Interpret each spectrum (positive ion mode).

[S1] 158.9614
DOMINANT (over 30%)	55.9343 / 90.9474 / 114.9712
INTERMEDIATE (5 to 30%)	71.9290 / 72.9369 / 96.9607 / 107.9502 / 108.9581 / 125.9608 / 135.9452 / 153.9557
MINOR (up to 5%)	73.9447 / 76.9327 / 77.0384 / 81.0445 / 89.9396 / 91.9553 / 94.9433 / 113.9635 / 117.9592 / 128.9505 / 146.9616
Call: Reads as inorganic or metal-containing ion. Eluted at 202 s.

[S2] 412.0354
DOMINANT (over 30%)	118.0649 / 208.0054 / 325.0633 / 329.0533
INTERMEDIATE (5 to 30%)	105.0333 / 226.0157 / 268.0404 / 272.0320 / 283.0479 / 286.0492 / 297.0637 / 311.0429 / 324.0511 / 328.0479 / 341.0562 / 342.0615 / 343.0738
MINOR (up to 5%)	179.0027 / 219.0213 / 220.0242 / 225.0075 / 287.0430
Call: Probably not a sample metabolite as such: iron adduct ion, FeC18H16N2O6+. Eluted at 202 s.

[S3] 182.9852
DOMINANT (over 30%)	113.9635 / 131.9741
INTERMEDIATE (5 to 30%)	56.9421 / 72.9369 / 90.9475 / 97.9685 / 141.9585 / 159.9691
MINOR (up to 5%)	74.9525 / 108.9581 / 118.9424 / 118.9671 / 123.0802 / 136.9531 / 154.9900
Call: Reads as inorganic or metal-containing ion. Eluted at 205 s.

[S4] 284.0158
DOMINANT (over 30%)	100.0089 / 101.0167 [C3H5N2S+] / 120.0443 [C7H6NO+ (piece *c1ccc(NC=O)cc1)] / 148.0505 [C7H6N3O+] / 184.0062 [C7H6NO3S+ (piece *S(=O)(=O)c1ccc(NC=O)cc1)] / 284.0155 [C10H10N3O3S2+ (precursor)]
INTERMEDIATE (5 to 30%)	65.0385 [C5H5+] / 93.0334 [C6H5O+] / 108.0443 [C6H6NO+] / 136.0392 [C7H6NO2+] / 138.0549 [C7H8NO2+] / 168.0113 [C7H6NO2S+]
MINOR (up to 5%)	92.0494 / 99.0010 / 162.9630 / 218.0381
Call: [M+H]+ of C10H9N3O3S2, probably N-[4-(1,3-thiazol-2-ylsulfamoyl)phenyl]formamide, O=CNc1ccc(S(=O)(=O)Nc2nccs2)cc1. Eluted at 206 s.
Chance of each structure for C10H9N3O3S2 [M+H]+: N-[4-(1,3-thiazol-2-ylsulfamoyl)phenyl]formamide, O=CNc1ccc(S(=O)(=O)Nc2nccs2)cc1: 74%; none of these: 26%

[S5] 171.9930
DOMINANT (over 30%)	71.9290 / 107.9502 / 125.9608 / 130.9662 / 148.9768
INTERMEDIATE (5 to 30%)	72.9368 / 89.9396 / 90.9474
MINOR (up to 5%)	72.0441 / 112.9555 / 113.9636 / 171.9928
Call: Reads as inorganic or metal-containing ion. Eluted at 207 s.

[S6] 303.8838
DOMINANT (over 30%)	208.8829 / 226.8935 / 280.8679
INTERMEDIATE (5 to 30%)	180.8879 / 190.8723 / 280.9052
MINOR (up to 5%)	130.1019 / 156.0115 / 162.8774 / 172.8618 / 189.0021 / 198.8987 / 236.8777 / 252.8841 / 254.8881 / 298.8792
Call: Reads as inorganic or metal-containing ion. Eluted at 208 s.

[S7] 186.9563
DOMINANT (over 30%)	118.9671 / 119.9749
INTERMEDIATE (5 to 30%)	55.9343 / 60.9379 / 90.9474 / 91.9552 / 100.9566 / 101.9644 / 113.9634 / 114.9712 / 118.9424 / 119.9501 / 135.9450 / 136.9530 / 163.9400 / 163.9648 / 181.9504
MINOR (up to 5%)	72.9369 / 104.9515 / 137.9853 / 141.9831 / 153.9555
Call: Reads as inorganic or metal-containing ion. Eluted at 208 s.

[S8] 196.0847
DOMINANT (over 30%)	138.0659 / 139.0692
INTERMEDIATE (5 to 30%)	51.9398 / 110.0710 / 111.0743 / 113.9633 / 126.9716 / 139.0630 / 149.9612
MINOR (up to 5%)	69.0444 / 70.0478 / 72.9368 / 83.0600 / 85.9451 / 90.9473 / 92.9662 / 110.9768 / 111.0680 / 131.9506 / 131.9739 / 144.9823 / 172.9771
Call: Unknown. Eluted at 209 s.

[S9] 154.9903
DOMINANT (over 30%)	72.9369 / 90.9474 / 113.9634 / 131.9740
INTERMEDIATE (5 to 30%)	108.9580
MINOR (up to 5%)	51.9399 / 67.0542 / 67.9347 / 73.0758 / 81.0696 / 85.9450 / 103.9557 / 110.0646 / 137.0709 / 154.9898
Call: Reads as inorganic or metal-containing ion. Eluted at 209 s.

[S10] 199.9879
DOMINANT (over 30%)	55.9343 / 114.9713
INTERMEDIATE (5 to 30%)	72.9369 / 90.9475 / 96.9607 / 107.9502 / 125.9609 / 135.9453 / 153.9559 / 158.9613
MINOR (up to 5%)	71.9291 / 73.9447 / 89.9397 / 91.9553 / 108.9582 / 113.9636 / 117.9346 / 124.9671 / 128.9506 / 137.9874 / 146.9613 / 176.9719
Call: Reads as inorganic or metal-containing ion. Eluted at 209 s.

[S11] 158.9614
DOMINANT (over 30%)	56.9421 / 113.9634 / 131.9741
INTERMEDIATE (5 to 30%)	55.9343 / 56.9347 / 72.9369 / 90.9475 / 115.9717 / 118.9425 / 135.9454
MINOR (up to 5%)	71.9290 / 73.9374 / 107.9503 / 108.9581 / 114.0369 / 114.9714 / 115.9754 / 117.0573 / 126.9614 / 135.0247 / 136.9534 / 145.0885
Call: Reads as inorganic or metal-containing ion. Eluted at 210 s.

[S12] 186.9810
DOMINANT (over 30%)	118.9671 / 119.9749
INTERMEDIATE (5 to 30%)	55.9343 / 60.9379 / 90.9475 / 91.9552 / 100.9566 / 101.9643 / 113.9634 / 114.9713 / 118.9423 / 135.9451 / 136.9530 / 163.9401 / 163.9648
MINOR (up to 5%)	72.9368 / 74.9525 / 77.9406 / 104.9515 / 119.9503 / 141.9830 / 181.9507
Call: Reads as inorganic or metal-containing ion. Eluted at 211 s.

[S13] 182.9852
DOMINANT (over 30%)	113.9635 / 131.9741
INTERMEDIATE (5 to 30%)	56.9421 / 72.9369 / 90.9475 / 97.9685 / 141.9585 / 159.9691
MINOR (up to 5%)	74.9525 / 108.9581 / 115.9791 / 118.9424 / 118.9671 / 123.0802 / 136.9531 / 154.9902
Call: Reads as inorganic or metal-containing ion. Eluted at 212 s.

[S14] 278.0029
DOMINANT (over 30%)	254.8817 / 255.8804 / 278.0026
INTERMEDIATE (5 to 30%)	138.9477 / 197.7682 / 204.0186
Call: Ion formula C9H9N3NaO2S2+; adduct and structure open. This ion alone may not settle the call. Eluted at 212 s.

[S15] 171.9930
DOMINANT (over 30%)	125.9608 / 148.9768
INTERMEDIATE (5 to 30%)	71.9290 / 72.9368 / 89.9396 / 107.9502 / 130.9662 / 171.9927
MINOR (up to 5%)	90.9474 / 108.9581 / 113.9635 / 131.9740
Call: Reads as inorganic or metal-containing ion. Eluted at 213 s.

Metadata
Acquired on: Orbitrap Fusion Lumos
This injection: method: positive mode, MS2, Orbitrap Fusion Lumos; run type: pooled QC
Dataset: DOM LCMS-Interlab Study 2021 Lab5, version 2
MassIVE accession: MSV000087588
